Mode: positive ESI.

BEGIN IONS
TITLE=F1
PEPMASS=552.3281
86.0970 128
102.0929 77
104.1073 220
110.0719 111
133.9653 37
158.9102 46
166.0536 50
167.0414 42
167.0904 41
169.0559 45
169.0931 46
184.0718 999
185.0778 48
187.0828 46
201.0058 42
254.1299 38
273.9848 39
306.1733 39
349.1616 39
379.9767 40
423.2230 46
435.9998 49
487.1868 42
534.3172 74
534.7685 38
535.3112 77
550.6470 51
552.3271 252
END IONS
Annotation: Ion formula C26H51NO9P+; adduct and structure open. This scan alone may not settle the call. It comes off at 319 s.

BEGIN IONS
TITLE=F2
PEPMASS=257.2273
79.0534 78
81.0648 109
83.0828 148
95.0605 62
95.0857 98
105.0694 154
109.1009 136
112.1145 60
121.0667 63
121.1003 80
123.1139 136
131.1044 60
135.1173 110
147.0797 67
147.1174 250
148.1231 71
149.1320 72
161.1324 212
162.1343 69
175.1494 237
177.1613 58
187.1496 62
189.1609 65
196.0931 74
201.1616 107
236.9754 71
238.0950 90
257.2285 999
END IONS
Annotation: Small ions: 161.1324 C12H17+, 147.1174 C11H15+, 135.1173 C10H15+, 109.1009 C8H13+, 95.0857 C7H11+. No confident formula. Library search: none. It comes off at 324 s.

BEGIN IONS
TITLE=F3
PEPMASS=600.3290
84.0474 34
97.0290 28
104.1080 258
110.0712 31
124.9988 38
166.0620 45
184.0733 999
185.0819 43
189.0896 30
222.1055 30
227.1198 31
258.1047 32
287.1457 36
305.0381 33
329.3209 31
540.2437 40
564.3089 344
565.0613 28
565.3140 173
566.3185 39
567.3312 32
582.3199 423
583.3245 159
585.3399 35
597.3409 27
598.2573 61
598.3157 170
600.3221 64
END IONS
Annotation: Likely the lipid LPC 22:6;O2 (C30H50NO9P, [M+H]+). Confidence 0.89. It comes off at 318 s.
Assigned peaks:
582.3199 C30H49NO8P+ (loss of H2O)
564.3089 C30H47NO7P+ (loss of 2 H2O)
185.0819 C9H13O4+
184.0733 C5H15NO4P+
104.1080 C5H14NO+

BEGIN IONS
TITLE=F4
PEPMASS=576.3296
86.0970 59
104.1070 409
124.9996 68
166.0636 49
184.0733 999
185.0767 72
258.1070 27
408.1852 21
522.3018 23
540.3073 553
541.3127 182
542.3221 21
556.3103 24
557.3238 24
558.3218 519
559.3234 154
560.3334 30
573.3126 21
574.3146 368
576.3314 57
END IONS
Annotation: Likely the lipid LPC 20:4;O2 (C28H50NO9P, [M+H]+). Confidence 0.71. It comes off at 323 s.
Assigned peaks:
576.3314 precursor
558.3218 C28H49NO8P+ (loss of H2O)
540.3073 C28H47NO7P+ (loss of 2 H2O)
184.0733 C5H15NO4P+
166.0636 C5H13NO3P+
124.9996 C2H6O4P+
104.1070 C5H14NO+
86.0970 C5H12N+

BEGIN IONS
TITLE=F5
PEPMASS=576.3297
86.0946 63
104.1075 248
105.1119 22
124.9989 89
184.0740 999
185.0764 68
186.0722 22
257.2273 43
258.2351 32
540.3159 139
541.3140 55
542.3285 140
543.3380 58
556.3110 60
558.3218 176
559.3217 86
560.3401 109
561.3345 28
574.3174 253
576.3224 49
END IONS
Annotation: Tentatively the lipid LPC 20:4;O2 (C28H50NO9P, [M+H]+). This scan alone may not settle the call. Confidence 0.67. It comes off at 324 s.
Assigned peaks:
558.3218 C28H49NO8P+ (loss of H2O)
257.2273 C19H29+
184.0740 C5H15NO4P+
104.1075 C5H14NO+

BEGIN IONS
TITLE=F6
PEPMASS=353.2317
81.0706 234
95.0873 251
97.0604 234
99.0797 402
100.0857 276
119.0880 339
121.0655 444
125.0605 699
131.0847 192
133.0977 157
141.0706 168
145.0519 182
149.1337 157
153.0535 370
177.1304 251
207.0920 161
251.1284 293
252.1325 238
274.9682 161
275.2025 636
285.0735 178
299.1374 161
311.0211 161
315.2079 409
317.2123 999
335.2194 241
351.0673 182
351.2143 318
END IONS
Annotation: Ion formula probably C20H33O5+. It comes off at 318 s.

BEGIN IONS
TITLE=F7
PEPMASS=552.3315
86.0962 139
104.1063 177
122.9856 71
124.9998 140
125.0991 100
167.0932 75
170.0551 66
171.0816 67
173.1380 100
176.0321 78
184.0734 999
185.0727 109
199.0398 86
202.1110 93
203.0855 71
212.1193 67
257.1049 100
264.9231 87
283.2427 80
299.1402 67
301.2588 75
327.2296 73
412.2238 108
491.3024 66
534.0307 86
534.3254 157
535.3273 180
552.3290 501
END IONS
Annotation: Ion formula probably C26H51NO9P+. Confidence 0.56. It comes off at 323 s.
Assigned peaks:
552.3290 precursor
327.2296 C15H36O5P+
299.1402 C15H24O4P+
283.2427 C21H31+
257.1049 C15H15NO3+•
203.0855 C16H11+
199.0398 C12H7O3+
184.0734 C5H15NO4P+
176.0321 C2H11NO6P+
171.0816 C12H11O+
124.9998 C2H6O4P+
104.1063 C5H14NO+
86.0962 C5H12N+

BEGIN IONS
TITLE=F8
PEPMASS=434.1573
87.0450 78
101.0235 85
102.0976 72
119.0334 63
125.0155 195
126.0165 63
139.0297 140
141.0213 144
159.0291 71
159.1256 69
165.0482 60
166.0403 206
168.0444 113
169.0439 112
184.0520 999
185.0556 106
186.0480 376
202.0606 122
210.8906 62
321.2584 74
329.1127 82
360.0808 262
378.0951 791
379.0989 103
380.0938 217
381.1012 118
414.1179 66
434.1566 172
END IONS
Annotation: Losses from the precursor: C4H8 to 378.0951. Small ions: 159.0291 C6H7O5+, 101.0235 C4H5O3+. No confident formula. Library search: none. It comes off at 319 s.

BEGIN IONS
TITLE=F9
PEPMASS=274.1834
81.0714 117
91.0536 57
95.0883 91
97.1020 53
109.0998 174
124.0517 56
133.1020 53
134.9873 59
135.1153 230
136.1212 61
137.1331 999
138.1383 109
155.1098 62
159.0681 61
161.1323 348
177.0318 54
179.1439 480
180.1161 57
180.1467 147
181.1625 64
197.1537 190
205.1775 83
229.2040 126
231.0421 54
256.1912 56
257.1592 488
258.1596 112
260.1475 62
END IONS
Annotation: Ion formula probably C14H28NO2S+. This scan alone may not settle the call. Confidence 0.78. It comes off at 321 s.
Structure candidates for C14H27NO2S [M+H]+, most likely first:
CSCNC(=O)CC(C)(C)C(C)(C)C(=O)C(C)C (0.10)
other (0.90)
Assigned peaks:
197.1537 C12H21O2+ (loss of C2H7NS)
179.1439 C12H19O+ (loss of C2H9NOS)
161.1323 C12H17+
137.1331 C10H17+
133.1020 C10H13+
97.1020 C7H13+
91.0536 C7H7+

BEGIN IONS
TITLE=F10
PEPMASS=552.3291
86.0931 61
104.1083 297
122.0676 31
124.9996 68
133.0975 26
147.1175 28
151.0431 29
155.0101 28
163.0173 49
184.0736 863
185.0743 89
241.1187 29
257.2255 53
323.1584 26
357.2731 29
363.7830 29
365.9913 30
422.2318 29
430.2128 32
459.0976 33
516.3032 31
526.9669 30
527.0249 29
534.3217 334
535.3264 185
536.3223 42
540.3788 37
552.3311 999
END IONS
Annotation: Ion formula C26H51NO9P+; adduct and structure open. This scan alone may not settle the call. Confidence 0.97. It comes off at 325 s.
Assigned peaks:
552.3311 precursor
534.3217 C26H49NO8P+ (loss of H2O)
184.0736 C5H15NO4P+
124.9996 C2H6O4P+

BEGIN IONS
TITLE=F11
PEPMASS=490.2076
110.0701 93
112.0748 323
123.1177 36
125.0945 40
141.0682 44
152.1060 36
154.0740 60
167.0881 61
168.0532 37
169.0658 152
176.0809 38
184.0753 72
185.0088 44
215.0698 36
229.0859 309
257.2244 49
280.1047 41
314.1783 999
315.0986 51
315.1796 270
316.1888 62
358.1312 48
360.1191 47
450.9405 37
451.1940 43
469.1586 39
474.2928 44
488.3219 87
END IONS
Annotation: Ion formula probably C25H32NO9+. This scan alone may not settle the call. It comes off at 324 s.

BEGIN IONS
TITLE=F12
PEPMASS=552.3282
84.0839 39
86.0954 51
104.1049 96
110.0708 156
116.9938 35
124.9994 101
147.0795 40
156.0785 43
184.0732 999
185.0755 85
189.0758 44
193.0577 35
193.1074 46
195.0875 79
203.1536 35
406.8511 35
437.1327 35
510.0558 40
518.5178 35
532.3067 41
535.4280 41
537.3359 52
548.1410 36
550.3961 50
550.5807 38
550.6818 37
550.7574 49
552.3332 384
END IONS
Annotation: Ion formula C26H51NO9P+; adduct and structure open. This scan alone may not settle the call. Confidence 0.92. It comes off at 320 s.
Assigned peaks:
552.3332 precursor
195.0875 C7H15O6+
193.1074 C8H17O5+
189.0758 C8H13O5+
184.0732 C5H15NO4P+
156.0785 C4H15NO3P+
124.9994 C2H6O4P+

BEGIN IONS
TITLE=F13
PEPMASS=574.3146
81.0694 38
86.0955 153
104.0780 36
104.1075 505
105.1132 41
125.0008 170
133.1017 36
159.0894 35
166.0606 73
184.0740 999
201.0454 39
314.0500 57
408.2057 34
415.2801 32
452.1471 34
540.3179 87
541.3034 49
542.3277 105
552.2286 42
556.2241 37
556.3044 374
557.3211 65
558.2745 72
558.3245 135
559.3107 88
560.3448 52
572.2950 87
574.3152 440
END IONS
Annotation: Ion formula C28H49NO9P+; adduct and structure open. This scan alone may not settle the call. Confidence 0.93. It comes off at 326 s.
Structure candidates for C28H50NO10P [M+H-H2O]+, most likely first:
2-(prostaglandin E2)-glycero-3-phosphocholine, CCCCCC(O)C=CC1C(O)CC(=O)C1CC=CCCCC(=O)OC(CO)COP(=O)([O-])OCC[N+](C)(C)C (0.18)
2-(prostaglandin H2)-glycero-3-phosphocholine, CCCCCC(O)C=CC1C2CC(OO2)C1CC=CCCCC(=O)OC(CO)COP(=O)([O-])OCC[N+](C)(C)C (0.17)
other (0.65)
Assigned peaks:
574.3152 precursor
556.3044 C28H47NO8P+ (loss of H2O)
184.0740 C5H15NO4P+
125.0008 C2H6O4P+
104.1075 C5H14NO+

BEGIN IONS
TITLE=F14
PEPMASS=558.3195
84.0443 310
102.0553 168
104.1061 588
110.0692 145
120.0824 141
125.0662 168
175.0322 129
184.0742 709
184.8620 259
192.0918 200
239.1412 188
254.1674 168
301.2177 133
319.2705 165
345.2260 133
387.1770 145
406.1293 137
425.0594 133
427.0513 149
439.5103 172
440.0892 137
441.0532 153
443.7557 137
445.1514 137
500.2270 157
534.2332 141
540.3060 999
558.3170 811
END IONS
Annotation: Ion formula C28H49NO8P+; adduct and structure open. This scan alone may not settle the call. It comes off at 322 s.

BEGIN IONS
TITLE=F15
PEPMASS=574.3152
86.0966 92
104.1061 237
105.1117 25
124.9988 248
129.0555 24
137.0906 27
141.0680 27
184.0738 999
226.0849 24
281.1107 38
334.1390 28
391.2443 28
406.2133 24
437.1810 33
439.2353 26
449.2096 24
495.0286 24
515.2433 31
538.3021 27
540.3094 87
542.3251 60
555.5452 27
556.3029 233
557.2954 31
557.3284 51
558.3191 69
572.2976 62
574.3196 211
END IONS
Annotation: Likely formula C28H48NO9P ([M+H]+, ion C28H49NO9P+). Confidence 0.83. It comes off at 326 s.
Assigned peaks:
574.3196 precursor
556.3029 C28H47NO8P+ (loss of H2O)
184.0738 C5H15NO4P+
86.0966 C5H12N+

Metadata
Species: Homo sapiens
MS platform: maXis 4G
Preparation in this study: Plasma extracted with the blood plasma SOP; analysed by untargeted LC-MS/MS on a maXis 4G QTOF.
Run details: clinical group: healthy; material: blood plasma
Data set: Nobel twin study blood plasma
Keywords: blood, serum, twins, NAFLD, Cirrhosis
